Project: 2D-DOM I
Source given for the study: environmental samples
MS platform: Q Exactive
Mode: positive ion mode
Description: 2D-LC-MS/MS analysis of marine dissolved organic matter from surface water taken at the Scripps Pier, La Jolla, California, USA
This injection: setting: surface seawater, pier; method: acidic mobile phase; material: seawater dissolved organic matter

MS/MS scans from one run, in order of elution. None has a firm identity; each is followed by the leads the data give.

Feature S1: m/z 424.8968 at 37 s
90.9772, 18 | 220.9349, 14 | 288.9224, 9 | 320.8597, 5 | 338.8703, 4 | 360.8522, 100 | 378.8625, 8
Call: Likely inorganic or metal-containing ion. Estimated probability 0.80.

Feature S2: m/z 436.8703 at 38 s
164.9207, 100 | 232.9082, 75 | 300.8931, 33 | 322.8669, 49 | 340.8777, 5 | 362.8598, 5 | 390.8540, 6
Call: Likely inorganic or metal-containing ion. Estimated probability 0.80.

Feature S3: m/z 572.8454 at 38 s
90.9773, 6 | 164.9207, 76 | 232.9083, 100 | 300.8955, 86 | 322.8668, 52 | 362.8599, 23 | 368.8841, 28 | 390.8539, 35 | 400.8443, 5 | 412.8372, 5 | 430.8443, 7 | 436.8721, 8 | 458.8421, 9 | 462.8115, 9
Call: Likely inorganic or metal-containing ion. Estimated probability 0.80.
